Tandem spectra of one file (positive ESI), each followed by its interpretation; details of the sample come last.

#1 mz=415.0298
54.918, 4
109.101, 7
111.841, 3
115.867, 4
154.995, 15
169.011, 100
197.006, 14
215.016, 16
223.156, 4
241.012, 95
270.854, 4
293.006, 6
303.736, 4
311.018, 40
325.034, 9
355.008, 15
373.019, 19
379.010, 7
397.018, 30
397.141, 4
Mass differences fit H2O to 397.018, C2H2O to 373.019, C2H4O2 to 355.008. Small ions: 109.101 C8H13+. Ranked ion formulas (unconfirmed): C16H11F3N2O6P+ 0.21; C17H13ClN2NaO7+ 0.17. RT 3.1 min.

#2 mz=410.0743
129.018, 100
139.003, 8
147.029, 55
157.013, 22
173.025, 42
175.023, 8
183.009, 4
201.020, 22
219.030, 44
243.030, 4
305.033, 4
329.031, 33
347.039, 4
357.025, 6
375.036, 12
Mass differences fit H2O + NH3 to 375.036. Ranked ion formulas (unconfirmed): C12H23NNaO9P2+ 0.16. RT 3.1 min.

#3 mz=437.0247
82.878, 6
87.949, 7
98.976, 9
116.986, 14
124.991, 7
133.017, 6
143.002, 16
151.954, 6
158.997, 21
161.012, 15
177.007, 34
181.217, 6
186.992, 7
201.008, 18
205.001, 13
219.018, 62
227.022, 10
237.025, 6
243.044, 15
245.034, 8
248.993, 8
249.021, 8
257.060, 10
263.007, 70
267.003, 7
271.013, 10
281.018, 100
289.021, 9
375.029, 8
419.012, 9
Reads as metal adduct ion. Confidence 0.57. RT 2.4 min.

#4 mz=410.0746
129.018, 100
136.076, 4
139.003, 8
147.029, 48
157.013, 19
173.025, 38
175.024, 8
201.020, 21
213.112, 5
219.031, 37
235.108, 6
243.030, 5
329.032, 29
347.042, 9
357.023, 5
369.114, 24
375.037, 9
Ranked ion formulas (unconfirmed): C17H17ClN3O7+ 0.28. RT 3.2 min.

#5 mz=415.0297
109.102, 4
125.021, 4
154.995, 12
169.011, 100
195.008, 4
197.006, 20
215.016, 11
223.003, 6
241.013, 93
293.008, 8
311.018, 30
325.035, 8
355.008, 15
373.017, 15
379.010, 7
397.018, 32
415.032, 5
Mass differences fit H2O to 397.018, C2H4O2 to 355.008. RT 3.1 min.

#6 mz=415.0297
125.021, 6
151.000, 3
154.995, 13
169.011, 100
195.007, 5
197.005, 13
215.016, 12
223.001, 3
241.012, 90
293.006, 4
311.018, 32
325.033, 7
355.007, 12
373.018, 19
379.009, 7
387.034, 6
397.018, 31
Mass differences fit H2O to 397.018, C2H2O to 373.018. RT 3.1 min.

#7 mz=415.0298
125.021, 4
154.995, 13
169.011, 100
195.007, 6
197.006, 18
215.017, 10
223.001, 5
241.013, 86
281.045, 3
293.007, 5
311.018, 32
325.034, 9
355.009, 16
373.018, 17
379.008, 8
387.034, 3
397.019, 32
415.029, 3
Mass differences fit H2O to 397.019, C2H2O to 373.018, C2H4O2 to 355.009. RT 3.2 min.

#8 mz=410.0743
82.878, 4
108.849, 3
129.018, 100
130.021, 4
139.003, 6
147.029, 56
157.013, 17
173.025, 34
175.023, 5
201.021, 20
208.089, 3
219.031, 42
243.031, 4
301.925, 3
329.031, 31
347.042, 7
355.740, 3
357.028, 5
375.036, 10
Ranked ion formulas (unconfirmed): C21H13N3NaO5+ 0.35; C17H17ClN3O7+ 0.16. RT 3.1 min.

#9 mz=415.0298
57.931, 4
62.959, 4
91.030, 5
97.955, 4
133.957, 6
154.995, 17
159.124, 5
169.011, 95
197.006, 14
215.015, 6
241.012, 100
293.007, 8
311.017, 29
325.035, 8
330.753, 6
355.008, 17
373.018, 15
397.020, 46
Mass differences fit H2O to 397.020, C2H4O2 to 355.008. RT 3.1 min.

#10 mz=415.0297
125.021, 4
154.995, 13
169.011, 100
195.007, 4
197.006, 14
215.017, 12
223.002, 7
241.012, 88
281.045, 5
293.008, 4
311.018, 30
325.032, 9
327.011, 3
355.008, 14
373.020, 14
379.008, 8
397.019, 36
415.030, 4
Mass differences fit H2O to 397.019, C2H2O to 373.020, C2H4O2 to 355.008. RT 3.2 min.

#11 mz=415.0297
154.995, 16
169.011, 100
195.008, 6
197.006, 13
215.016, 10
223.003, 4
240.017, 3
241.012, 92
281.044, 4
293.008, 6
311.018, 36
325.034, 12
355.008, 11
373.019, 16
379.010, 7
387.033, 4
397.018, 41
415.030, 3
Mass differences fit H2O to 397.018, C2H2O to 373.019, C2H4O2 to 355.008. Ranked ion formulas (unconfirmed): C17H13ClN2NaO7+ 0.08. RT 3.1 min.

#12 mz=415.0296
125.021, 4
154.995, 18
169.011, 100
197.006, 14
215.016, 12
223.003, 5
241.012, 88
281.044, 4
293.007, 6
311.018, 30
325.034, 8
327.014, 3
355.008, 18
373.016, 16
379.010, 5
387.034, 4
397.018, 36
Mass differences fit H2O to 397.018, C2H4O2 to 355.008. Ranked ion formulas (unconfirmed): C17H13ClN2NaO7+ 0.32; C16H11F3N2O6P+ 0.21. RT 3.1 min.

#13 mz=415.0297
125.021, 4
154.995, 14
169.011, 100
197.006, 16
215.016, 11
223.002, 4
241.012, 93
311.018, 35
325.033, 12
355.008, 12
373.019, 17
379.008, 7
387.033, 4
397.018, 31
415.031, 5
Mass differences fit H2O to 397.018, C2H2O to 373.019, C2H4O2 to 355.008. Ranked ion formulas (unconfirmed): C17H13ClN2NaO7+ 0.15. RT 3.2 min.

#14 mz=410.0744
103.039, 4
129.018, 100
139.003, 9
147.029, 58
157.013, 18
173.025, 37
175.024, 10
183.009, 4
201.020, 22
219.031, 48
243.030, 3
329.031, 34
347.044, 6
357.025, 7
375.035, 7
Ranked ion formulas (unconfirmed): C17H17ClN3O7+ 0.10. RT 3.1 min.

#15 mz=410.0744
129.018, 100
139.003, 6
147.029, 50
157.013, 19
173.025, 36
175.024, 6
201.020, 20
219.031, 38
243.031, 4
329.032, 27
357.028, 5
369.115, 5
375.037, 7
Ranked ion formulas (unconfirmed): C12H23NNaO9P2+ 0.10. RT 3.1 min.

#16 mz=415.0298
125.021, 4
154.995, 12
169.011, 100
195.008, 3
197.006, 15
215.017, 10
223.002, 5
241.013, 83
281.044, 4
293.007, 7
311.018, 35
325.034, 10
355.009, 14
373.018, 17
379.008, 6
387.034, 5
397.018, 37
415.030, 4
Mass differences fit C2H2O to 373.018, C2H4O2 to 355.009. RT 3.1 min.

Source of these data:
Source: Ananas comosus
Mass spectrometer: Orbitrap Fusion
Study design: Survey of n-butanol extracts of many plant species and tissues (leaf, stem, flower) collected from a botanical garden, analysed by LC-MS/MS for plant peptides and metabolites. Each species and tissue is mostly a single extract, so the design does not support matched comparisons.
Setting: botanical garden, adult live plants
Material: leaf
Dataset: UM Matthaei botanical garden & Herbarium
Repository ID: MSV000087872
